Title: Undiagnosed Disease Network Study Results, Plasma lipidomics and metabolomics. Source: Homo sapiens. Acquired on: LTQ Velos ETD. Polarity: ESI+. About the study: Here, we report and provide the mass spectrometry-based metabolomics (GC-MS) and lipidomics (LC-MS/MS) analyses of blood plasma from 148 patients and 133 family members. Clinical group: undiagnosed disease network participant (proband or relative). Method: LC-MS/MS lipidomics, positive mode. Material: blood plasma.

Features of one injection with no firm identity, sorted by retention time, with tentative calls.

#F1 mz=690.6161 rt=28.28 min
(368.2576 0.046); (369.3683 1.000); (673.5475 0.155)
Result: Ion formula probably C47H80NO2+. A better scan would help confirm this. Some main peaks are unassigned, so the spectrum may be mixed.

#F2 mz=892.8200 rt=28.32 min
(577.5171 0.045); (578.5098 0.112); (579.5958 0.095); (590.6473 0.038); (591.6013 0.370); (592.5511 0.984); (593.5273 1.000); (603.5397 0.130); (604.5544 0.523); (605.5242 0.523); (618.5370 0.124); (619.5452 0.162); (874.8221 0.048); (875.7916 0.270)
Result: Ion formula probably C56H108NO6+. What was isolated is the M+2 isotope of that ion.

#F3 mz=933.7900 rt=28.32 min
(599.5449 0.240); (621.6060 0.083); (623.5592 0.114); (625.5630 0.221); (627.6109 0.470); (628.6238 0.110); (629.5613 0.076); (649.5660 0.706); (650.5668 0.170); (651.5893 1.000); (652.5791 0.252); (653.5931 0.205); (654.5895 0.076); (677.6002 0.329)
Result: Ion formula probably C59H106NaO6+. This ion alone may not settle the call.

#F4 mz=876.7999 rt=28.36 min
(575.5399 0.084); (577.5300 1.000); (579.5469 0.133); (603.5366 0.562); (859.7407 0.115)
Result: Composition C55H106NO6+; not identified further.

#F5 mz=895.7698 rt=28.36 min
(591.5243 0.109); (599.4814 0.104); (603.5516 0.057); (611.5157 0.055); (612.6432 0.037); (613.5192 1.000) = C40H69O4+; (614.5020 0.149); (625.5184 0.595) = C39H70NaO4+; (626.5187 0.100); (627.6099 0.032); (639.5542 0.157)
Result: Likely formula C56H104O6 ([M+Na]+, ion C56H104NaO6+). Likely class: Glycerolipids.

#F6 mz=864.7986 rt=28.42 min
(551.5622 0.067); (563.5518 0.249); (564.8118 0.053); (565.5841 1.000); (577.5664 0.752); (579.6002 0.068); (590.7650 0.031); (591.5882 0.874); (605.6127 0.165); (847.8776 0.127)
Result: Composition C54H106NO6+; not identified further. A better scan would help confirm this.

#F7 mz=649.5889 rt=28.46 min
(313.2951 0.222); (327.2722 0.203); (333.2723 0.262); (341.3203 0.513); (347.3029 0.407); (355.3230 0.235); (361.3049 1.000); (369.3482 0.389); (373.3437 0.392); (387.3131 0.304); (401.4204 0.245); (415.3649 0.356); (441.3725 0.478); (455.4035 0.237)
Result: Ion formula probably C45H77O2+. A better scan would help confirm this. Some main peaks are unassigned, so the spectrum may be mixed.

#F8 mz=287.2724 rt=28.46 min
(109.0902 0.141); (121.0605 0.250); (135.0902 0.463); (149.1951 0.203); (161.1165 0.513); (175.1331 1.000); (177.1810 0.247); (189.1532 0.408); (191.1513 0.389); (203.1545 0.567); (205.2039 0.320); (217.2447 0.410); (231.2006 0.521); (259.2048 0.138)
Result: Composition C21H35+; not identified further. A better scan would help confirm this. Some main peaks are unassigned, so the spectrum may be mixed.

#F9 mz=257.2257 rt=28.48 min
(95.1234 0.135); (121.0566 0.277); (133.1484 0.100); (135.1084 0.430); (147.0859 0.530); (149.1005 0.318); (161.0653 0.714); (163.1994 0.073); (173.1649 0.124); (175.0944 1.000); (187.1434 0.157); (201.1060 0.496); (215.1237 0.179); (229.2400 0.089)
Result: Composition C19H29+; not identified further. A better scan would help confirm this. Some main peaks are unassigned, so the spectrum may be mixed.

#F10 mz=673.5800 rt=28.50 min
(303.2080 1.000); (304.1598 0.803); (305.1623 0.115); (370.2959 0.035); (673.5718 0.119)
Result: A weak lead: CE 18:2, C45H76O2, [M+Na]+. What was isolated is the M+2 isotope of that ion.

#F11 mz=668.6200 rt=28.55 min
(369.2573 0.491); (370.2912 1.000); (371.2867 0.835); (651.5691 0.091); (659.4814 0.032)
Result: Ion formula probably C41H82NO5+. A better scan would help confirm this. Some main peaks are unassigned, so the spectrum may be mixed.

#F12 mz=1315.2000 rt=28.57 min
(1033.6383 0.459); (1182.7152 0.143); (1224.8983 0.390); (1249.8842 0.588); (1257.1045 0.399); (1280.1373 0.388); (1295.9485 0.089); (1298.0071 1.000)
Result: Composition C90H156NO4+; not identified further. This ion alone may not settle the call. Some main peaks are unassigned, so the spectrum may be mixed.

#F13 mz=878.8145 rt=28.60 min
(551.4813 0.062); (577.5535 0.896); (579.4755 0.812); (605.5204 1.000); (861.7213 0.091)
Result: Composition C55H108NO6+; not identified further. A better scan would help confirm this. Some main peaks are unassigned, so the spectrum may be mixed.

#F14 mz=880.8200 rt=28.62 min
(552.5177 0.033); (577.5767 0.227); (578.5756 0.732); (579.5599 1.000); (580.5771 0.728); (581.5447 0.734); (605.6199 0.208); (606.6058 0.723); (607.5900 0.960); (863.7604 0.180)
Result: Ion formula probably C55H108NO6+. What was isolated is the M+2 isotope of that ion.

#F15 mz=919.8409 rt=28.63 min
(550.5360 0.239); (577.5049 0.275) = C36H67NO4+•; (604.5648 0.729) = C39H74NO3+; (605.6078 0.247); (619.6967 0.857); (620.6565 1.000); (621.7394 0.471); (622.6660 0.281); (635.7838 0.193); (636.7123 0.185); (637.7331 0.317); (646.5740 0.396) = C41H76NO4+; (648.5665 0.212) = C41H76O5+•; (902.9805 0.286)
Result: Ion formula probably C57H111N2O6+. This ion alone may not settle the call.

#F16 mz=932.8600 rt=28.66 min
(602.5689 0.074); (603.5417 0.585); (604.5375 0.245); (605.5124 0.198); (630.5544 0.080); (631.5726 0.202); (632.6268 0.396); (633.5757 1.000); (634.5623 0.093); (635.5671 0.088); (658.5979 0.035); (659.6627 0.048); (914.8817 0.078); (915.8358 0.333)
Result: Composition C59H114NO6+; not identified further.

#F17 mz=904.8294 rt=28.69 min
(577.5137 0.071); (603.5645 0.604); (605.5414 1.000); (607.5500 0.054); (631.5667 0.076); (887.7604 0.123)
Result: Composition C57H110NO6+; not identified further.

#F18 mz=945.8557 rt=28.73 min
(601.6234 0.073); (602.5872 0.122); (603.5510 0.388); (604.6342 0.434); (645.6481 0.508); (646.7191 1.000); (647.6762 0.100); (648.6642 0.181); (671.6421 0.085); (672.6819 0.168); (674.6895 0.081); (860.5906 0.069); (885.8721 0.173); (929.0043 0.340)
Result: Ion formula probably C59H113N2O6+. This ion alone may not settle the call.

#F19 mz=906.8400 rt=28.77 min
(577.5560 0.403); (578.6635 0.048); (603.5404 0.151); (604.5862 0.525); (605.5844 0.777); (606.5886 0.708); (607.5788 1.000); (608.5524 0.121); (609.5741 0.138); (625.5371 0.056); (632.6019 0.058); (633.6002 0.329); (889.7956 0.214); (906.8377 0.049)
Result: Ion formula probably C57H110NO6+. What was isolated is the M+2 isotope of that ion.

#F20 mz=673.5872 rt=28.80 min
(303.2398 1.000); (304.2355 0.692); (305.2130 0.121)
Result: Composition C45H78NaO2+; not identified further. A better scan would help confirm this.

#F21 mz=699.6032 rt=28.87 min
(147.1167 0.039) = C11H15+; (161.1325 0.038) = C12H17+; (303.2296 0.918) = C18H32NaO2+; (397.3826 0.135) = C29H49+; (699.6046 1.000) = precursor
Result: [M+Na]+ of C47H80O2; probably SE 29:1/18:2, CCCCCC=CCC=CCCCCCCCC(=O)OC1CCC2(C)C(=CCC3C2CCC2(C)C(C(C)CCC(CC)C(C)C)CCC32)C1 or a near isomer. Likely class: Steroids and steroid derivatives.
Ranked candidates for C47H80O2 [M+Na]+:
- SE 29:1/18:2, CCCCCC=CCC=CCCCCCCCC(=O)OC1CCC2(C)C(=CCC3C2CCC2(C)C(C(C)CCC(CC)C(C)C)CCC32)C1: 80%
- something else: 20%

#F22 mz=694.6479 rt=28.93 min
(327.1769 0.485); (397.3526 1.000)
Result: Ion formula probably C47H84NO2+. A better scan would help confirm this. Some main peaks are unassigned, so the spectrum may be mixed.

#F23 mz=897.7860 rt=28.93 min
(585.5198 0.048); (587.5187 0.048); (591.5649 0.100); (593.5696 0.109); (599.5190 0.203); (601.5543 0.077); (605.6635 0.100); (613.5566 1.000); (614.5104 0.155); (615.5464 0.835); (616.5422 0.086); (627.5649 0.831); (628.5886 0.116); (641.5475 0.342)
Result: Ion formula probably C56H106NaO6+. A better scan would help confirm this.

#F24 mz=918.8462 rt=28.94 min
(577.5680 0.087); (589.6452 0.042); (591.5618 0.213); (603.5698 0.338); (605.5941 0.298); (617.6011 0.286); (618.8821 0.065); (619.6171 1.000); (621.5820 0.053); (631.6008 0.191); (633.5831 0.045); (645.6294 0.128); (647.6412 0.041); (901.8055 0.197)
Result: Ion formula probably C58H112NO6+.

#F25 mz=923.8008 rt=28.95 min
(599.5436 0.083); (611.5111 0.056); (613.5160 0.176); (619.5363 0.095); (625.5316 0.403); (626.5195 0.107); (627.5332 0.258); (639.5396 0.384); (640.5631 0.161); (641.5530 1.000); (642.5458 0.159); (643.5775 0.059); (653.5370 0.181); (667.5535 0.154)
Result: Ion formula probably C60H107O6+. A better scan would help confirm this.

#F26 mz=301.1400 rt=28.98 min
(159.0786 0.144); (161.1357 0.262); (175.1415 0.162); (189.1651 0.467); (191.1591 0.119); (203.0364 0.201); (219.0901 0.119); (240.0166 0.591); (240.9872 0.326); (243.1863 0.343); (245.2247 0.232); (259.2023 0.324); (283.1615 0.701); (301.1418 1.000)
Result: Ion formula probably C16H22NaO4+. A better scan would help confirm this. Some main peaks are unassigned, so the spectrum may be mixed.

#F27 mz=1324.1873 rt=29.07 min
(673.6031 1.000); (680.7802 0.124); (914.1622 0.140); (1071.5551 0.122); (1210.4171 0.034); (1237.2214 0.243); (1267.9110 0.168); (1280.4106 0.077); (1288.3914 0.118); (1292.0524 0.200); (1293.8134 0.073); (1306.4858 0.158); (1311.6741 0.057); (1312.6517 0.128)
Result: Composition C90H156NaO4+; not identified further. This ion alone may not settle the call. Some main peaks are unassigned, so the spectrum may be mixed.

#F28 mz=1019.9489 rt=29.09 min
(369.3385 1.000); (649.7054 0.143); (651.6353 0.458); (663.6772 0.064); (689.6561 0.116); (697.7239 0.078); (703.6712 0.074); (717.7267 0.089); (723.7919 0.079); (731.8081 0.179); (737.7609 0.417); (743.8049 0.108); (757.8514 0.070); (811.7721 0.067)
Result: Ion formula probably C72H123O2+. A better scan would help confirm this. Some main peaks are unassigned, so the spectrum may be mixed.

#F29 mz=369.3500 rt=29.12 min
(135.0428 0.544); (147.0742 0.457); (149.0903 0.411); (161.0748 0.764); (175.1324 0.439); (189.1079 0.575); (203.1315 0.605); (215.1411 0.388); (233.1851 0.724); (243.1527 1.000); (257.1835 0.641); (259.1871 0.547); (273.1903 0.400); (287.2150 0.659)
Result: Composition C27H45+; not identified further. A better scan would help confirm this. Some main peaks are unassigned, so the spectrum may be mixed.
